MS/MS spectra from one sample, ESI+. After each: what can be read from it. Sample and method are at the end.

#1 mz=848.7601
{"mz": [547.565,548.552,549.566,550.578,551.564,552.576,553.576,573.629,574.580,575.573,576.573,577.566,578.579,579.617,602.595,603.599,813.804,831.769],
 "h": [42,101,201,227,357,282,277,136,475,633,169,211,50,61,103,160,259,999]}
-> Ion formula probably C53H100NO6+. The selected precursor is its M+2 isotope peak. RT 27.5 min.

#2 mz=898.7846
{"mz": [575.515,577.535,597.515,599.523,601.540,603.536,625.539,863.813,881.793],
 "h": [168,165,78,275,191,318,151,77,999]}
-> Composition C57H104NO6+; not identified further. Likely class: Glycerolipids. A better scan would help confirm this. RT 27.6 min.
Assigned peaks: m/z 577.535 C41H69O+; m/z 599.523 C36H71O6+; m/z 601.540 C36H73O6+; m/z 603.536 C39H71O4+; m/z 625.539 C38H73O6+

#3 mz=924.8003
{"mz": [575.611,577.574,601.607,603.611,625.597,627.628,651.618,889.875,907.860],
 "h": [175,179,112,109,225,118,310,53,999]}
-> Ion formula probably C59H106NO6+. RT 27.6 min.

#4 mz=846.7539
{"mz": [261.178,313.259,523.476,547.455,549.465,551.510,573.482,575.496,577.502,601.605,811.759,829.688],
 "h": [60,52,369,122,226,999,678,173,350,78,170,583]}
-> Composition C53H100NO6+; not identified further. RT 27.6 min.

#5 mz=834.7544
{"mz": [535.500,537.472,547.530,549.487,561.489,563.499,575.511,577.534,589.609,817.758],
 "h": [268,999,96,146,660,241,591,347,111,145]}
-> Composition C52H100NO6+; not identified further. RT 27.6 min.

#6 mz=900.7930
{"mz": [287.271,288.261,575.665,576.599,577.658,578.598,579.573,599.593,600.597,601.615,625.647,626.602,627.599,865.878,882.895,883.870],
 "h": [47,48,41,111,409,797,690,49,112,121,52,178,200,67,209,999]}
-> Ion formula probably C57H104NO6+. The selected precursor is its M+2 isotope peak. RT 27.6 min.

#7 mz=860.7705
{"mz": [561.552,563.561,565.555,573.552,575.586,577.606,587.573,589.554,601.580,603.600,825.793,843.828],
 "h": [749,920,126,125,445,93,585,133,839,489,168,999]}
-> Ion formula probably C54H102NO6+. RT 27.7 min.

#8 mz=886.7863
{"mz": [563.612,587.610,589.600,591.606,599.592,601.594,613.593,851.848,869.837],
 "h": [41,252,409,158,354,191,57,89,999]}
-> Ion formula probably C56H104NO6+. RT 27.7 min.

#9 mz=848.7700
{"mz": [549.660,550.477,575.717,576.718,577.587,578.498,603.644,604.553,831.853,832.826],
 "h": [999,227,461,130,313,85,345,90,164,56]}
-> Ion formula probably C53H102NO6+. A better scan would help confirm this. RT 27.7 min.

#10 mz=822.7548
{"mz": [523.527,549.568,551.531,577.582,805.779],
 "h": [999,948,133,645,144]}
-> Composition C51H100NO6+; not identified further. A better scan would help confirm this. RT 27.7 min.

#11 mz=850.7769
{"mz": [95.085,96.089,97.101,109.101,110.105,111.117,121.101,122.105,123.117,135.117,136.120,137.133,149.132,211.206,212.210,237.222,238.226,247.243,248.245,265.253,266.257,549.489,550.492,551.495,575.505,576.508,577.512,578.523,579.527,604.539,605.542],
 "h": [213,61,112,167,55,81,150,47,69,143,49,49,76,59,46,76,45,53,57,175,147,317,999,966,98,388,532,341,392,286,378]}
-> Ion formula probably C53H102NO6+. The selected precursor is its M+2 isotope peak. RT 27.7 min.

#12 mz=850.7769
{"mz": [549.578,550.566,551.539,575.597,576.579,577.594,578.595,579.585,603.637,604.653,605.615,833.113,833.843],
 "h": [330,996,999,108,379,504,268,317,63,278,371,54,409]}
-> Ion formula probably C53H102NO6+. RT 27.7 min.

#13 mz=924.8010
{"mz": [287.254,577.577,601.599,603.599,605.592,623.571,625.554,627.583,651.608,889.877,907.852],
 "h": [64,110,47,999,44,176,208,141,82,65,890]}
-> Ion formula probably C59H106NO6+. RT 27.7 min.
Assigned peaks: m/z 625.554 C42H73O3+; m/z 651.608 C45H79O2+

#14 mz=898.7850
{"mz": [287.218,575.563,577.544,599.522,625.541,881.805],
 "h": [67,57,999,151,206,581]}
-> Ion formula probably C57H104NO6+. RT 27.8 min.
Assigned peaks: m/z 599.522 C36H71O6+; m/z 625.541 C38H73O6+

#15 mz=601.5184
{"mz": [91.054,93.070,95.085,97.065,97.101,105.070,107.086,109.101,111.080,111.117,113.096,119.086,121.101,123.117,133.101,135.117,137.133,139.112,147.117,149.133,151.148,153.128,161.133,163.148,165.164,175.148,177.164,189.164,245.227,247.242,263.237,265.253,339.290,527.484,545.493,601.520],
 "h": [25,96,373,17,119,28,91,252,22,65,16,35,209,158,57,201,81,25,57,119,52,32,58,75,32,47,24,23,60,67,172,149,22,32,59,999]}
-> Ion formula probably C39H69O4+. RT 27.8 min.
Assigned peaks: m/z 91.054 C7H7+; m/z 93.070 C7H9+; m/z 95.085 C7H11+; m/z 97.065 C6H9O+; m/z 97.101 C7H13+; m/z 105.070 C8H9+; m/z 107.086 C8H11+; m/z 109.101 C8H13+; m/z 111.080 C7H11O+; m/z 111.117 C8H15+; m/z 113.096 C7H13O+; m/z 119.086 C9H11+; m/z 121.101 C9H13+; m/z 123.117 C9H15+; m/z 133.101 C10H13+; m/z 135.117 C10H15+; m/z 137.133 C10H17+; m/z 139.112 C9H15O+; m/z 147.117 C11H15+; m/z 149.133 C11H17+; m/z 151.148 C11H19+; m/z 153.128 C10H17O+; m/z 161.133 C12H17+; m/z 163.148 C12H19+; m/z 165.164 C12H21+; m/z 175.148 C13H19+; m/z 177.164 C13H21+; m/z 189.164 C14H21+; m/z 245.227 C18H29+; m/z 247.242 C18H31+; m/z 263.237 C18H31O+; m/z 265.253 C18H33O+; m/z 339.290 C21H39O3+; m/z 527.484 C36H63O2+; m/z 545.493 C36H65O3+; m/z 601.520 C39H69O4+ (precursor)

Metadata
Source: Homo sapiens
Acquired on: LTQ Velos ETD
Sample metadata: clinical group: undiagnosed disease network participant (proband or relative); material: blood plasma; method: LC-MS/MS lipidomics positive mode
Data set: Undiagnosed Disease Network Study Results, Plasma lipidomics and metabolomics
